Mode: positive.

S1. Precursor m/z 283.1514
283.1512:100[C13H24NaO5+ precursor] 265.1412:13[C13H22NaO4+] 247.1324:2 236.9598:2 121.1017:2[C9H13+] 109.1015:3[C8H13+] 107.0857:2[C8H11+] 99.0443:2[C5H7O2+] 97.1015:2[C7H13+] 95.0858:3[C7H11+] 93.0703:2[C7H9+] 89.0600:2[C4H9O2+] 83.0860:2[C6H11+] 81.0705:3[C6H9+] 71.0862:2[C5H11+] 69.0707:2[C5H9+] 67.0549:2[C5H7+] 57.0707:3[C4H9+]
Annotation?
Ion formula probably C13H24NaO5+. This spectrum alone may not be enough to confirm it. Elutes at 3.9 min.

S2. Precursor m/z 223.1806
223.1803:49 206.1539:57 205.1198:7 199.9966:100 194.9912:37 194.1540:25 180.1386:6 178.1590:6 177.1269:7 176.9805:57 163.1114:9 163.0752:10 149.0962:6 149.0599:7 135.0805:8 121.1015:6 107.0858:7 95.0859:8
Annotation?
The ion is C13H23N2O+. A better scan would help confirm this. Some main peaks are unassigned, so the spectrum may be mixed. Elutes at 3.9 min.

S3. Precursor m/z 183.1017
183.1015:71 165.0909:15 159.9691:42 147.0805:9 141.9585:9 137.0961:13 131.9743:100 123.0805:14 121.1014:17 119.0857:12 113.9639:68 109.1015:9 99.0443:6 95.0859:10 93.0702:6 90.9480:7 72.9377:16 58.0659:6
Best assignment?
The ion is C10H15O3+. A better scan would help confirm this. Some main peaks are unassigned, so the spectrum may be mixed. Elutes at 3.9 min.

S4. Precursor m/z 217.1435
217.1407:51 189.0910:31 175.1121:20 173.0811:42[C8H13O4+] 171.1169:28 157.1012:31 155.0703:61[C8H11O3+] 125.0962:57[C8H13O+] 111.0441:36[C6H7O2+] 107.0861:43[C8H11+] 97.1016:100[C7H13+] 84.9602:56 83.0861:48[C6H11+] 81.0704:30[C6H9+] 79.0547:34[C6H7+] 69.0706:23[C5H9+] 57.0343:27[C3H5O+] 55.0550:70[C4H7+]
What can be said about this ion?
A weak lead: MG 8:0;O, C11H22O5, [M+H-H2O]+. Elutes at 3.9 min.

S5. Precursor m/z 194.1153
194.1171:100[C11H16NO2+ precursor] 180.0292:4 176.1432:5 176.1067:4[C11H14NO+] 170.9727:3 166.1227:56[C10H16NO+] 148.1118:7[C10H14N+] 135.0442:15[C8H7O2+] 131.0857:2[C10H11+] 106.0655:3[C7H8N+] 58.0659:5[C3H8N+]
Best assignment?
Likely formula C11H15NO2 ([M+H]+, ion C11H16NO2+). Elutes at 3.9 min.

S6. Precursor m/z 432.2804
415.2538:14[C18H39O10+] 221.1384:3 177.1122:19[C8H17O4+] 133.0860:63[C6H13O3+] 107.0706:5[C4H11O3+] 89.0602:100[C4H9O2+] 87.0445:5[C4H7O2+]
What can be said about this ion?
Likely Nonaethylene glycol, OCCOCCOCCOCCOCCOCCOCCOCCOCCO (C18H38O10, [M+NH4]+). Class: Organooxygen compounds. Elutes at 3.9 min.
Chance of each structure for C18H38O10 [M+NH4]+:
Nonaethylene glycol, OCCOCCOCCOCCOCCOCCOCCOCCOCCO (88%)
none of these (12%)

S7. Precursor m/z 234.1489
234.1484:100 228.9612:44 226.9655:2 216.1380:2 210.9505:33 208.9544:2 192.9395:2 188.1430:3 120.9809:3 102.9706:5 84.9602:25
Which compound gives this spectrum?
Reads as inorganic or metal-containing ion. Elutes at 4.0 min.

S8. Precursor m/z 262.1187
262.1183:100[C13H16N3O3+ precursor] 234.1235:17[C12H16N3O2+] 220.0714:22[C10H10N3O3+] 217.0970:38[C12H13N2O2+] 216.1131:4[C12H14N3O+] 202.0610:11[C10H8N3O2+] 199.0865:3[C12H11N2O+] 174.0661:1 173.1073:4[C11H13N2+] 149.0345:6[C7H5N2O2+] 148.0504:2[C7H6N3O+] 86.0968:8[C5H12N+] 69.0704:7[C5H9+]
Which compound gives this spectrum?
Likely Imazapyr, CC(C)C1(C)NC(c2ncccc2C(=O)O)=NC1=O (C13H15N3O3, [M+H]+). Class: Carboxylic acids and derivatives. Elutes at 4.0 min.
Chance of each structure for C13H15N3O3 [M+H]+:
Imazapyr, CC(C)C1(C)NC(c2ncccc2C(=O)O)=NC1=O (86%)
none of these (14%)

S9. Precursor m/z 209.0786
209.0786:100[C9H14NaO4+ precursor] 192.1385:12 191.1427:7 191.1043:9 163.1118:9 163.0757:7 153.0547:25[C8H9O3+] 149.0962:15 149.0600:12[C9H9O2+] 135.0807:10[C9H11O+] 123.0809:7[C8H11O+] 121.1013:10 121.0651:9[C8H9O+] 109.0651:9[C7H9O+] 107.0858:13[C8H11+] 95.0858:8[C7H11+] 93.0702:11[C7H9+] 81.0705:8[C6H9+]
Annotation?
Likely formula C9H14O4 ([M+Na]+, ion C9H14NaO4+). Another ion of the same compound would help confirm this. Elutes at 4.0 min.

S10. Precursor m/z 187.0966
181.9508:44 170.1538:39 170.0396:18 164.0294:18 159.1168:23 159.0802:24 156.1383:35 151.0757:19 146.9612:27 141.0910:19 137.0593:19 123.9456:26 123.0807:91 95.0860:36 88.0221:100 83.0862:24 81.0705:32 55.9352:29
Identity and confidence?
Mass differences fit 2 H2O to 151.0757, CH2O2 to 141.0910, CH2O2 + H2O to 123.0807. Small ions: 141.0910 C8H13O2+, 123.0807 C8H11O+, 95.0860 C7H11+, 83.0862 C6H11+, 81.0705 C6H9+. Elutes at 4.0 min.

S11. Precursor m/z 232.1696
232.1696:100[C15H22NO+ precursor] 226.9654:13 214.1591:29[C15H20N+] 214.1071:3 208.9547:16 186.1277:56[C13H16N+] 174.1280:4[C12H16N+] 172.1117:2[C12H14N+] 172.0965:2 168.1022:5 154.1227:2 134.0965:9[C9H12N+] 132.1022:4 101.0238:6 100.0397:5 86.0969:15[C5H12N+] 84.9601:2 72.0813:3[C4H10N+]
What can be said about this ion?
Likely formula C15H21NO ([M+H]+, ion C15H22NO+). Elutes at 4.0 min.

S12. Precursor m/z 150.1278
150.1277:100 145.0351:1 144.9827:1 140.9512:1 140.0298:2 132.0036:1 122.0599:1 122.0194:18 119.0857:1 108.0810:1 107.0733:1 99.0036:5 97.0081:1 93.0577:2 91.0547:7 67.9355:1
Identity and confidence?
The ion is C10H16N+. Elutes at 4.1 min.

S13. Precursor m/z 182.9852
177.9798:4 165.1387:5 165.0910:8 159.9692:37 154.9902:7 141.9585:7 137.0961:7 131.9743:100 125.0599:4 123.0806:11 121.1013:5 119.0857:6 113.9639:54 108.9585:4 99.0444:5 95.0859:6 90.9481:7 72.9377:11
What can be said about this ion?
Probably not a sample metabolite as such: iron adduct ion, FeC5H7N2O2+. A better scan would help confirm this. Elutes at 4.1 min.

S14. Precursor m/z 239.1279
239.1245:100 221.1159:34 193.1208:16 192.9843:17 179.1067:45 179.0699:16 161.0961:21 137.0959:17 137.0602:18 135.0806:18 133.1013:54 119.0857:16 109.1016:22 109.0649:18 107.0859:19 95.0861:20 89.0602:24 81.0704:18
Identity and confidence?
Mass differences fit C2H4O2 to 179.1067, C5H8O4 to 107.0859. Small ions: 161.0961 C11H13O+, 137.0602 C8H9O2+, 135.0806 C9H11O+, 133.1013 C10H13+, 119.0857 C9H11+, 109.1016 C8H13+, 109.0649 C7H9O+, 107.0859 C8H11+, 95.0861 C7H11+, 89.0602 C4H9O2+, 81.0704 C6H9+. Elutes at 4.1 min.

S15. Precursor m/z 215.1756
215.1754:70[C11H23N2O2+ precursor] 183.1492:11[C10H19N2O+] 176.9384:3 166.1228:4[C10H16NO+] 115.1232:100[C6H15N2+] 115.0757:4[C6H11O2+] 101.1077:18[C5H13N2+] 101.0601:20[C5H9O2+] 100.0761:7[C5H10NO+] 99.0921:4[C5H11N2+] 95.0860:4 86.0605:39[C4H8NO+] 84.9602:3 73.0654:6[C4H9O+]
What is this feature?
Likely formula C11H22N2O2 ([M+H]+, ion C11H23N2O2+). Elutes at 4.1 min.

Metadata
Source given for the study: environmental samples
Method: laboratory 7
Extract: PPL solid-phase extraction
Material: algae extract
Dataset: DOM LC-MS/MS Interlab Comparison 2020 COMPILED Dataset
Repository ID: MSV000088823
